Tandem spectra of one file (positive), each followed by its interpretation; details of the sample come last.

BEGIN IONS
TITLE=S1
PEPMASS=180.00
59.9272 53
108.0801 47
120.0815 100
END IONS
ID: Likely inorganic or metal-containing ion. A better scan would help confirm this. tR 1002 s.

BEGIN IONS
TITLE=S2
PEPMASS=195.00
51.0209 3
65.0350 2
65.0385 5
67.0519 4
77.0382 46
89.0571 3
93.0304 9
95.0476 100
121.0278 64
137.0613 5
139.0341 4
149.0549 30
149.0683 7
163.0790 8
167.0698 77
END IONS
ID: No annotation. tR 1002 s.

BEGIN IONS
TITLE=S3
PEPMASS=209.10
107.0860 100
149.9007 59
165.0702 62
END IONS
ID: Likely inorganic or metal-containing ion. A better scan would help confirm this. tR 1002 s.

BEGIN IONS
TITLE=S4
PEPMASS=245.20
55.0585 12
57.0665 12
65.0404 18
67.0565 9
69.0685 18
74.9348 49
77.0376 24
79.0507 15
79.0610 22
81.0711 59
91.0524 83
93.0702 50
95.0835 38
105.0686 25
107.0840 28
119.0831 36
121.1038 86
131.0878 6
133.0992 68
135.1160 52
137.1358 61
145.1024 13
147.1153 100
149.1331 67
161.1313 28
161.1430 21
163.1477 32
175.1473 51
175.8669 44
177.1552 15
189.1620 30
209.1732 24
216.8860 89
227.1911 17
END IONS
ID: Likely inorganic or metal-containing ion. A better scan would help confirm this. tR 1002 s.

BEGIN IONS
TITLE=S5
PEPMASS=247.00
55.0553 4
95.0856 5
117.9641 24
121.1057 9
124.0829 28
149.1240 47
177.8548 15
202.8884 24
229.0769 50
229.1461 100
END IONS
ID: Likely inorganic or metal-containing ion. A better scan would help confirm this. tR 1002 s.

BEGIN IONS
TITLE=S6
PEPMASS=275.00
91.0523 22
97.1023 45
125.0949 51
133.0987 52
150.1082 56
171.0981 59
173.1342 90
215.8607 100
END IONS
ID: Likely inorganic or metal-containing ion. A better scan would help confirm this. tR 1002 s.

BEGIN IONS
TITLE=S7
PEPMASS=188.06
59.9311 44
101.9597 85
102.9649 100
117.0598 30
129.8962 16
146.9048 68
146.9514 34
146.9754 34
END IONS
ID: Likely inorganic or metal-containing ion. tR 1003 s.

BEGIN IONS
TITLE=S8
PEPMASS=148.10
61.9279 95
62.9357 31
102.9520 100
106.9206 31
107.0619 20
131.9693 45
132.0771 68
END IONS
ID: Likely inorganic or metal-containing ion. A better scan would help confirm this. tR 1003 s.

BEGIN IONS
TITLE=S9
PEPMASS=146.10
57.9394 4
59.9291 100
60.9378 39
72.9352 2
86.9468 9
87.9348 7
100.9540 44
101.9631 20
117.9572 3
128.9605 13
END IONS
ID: Likely inorganic or metal-containing ion. tR 1003 s.

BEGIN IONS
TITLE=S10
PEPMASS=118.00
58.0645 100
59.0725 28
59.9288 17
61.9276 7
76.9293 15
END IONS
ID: Likely inorganic or metal-containing ion. A better scan would help confirm this. tR 1004 s.

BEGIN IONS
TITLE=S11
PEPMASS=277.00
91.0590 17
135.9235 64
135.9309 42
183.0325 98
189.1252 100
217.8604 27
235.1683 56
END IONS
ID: Likely inorganic or metal-containing ion. A better scan would help confirm this. tR 1004 s.

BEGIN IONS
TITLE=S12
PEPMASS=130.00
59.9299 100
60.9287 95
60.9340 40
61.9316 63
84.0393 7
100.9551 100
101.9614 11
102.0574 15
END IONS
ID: Likely inorganic or metal-containing ion. tR 1004 s.

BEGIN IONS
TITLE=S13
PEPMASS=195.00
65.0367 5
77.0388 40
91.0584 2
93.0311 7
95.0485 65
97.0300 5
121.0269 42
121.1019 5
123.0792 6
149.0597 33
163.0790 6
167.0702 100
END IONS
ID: No annotation. tR 1004 s.

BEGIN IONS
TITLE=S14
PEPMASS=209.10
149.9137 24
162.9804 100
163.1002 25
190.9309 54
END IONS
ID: Likely inorganic or metal-containing ion. A better scan would help confirm this. tR 1004 s.

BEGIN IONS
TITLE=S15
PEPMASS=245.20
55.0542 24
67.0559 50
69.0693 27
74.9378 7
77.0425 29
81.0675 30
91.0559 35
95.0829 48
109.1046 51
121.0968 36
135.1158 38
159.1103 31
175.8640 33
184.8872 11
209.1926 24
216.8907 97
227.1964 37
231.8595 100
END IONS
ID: Likely inorganic or metal-containing ion. A better scan would help confirm this. tR 1005 s.

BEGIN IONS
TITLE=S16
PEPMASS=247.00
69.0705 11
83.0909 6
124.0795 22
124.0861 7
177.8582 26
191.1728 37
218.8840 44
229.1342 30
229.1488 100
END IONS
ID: Likely inorganic or metal-containing ion. A better scan would help confirm this. tR 1005 s.

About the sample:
Organism: Mus musculus
Instrument: ABI Sciex 5600 TripleTOF
Study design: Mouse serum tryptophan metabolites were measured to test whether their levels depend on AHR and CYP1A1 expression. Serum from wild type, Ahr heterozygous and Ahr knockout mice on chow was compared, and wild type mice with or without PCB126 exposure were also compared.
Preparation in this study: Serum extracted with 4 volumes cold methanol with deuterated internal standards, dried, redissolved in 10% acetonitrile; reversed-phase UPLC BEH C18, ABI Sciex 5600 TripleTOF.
Sample: genotype: wild type; treatment: none (chow diet); material: serum
Data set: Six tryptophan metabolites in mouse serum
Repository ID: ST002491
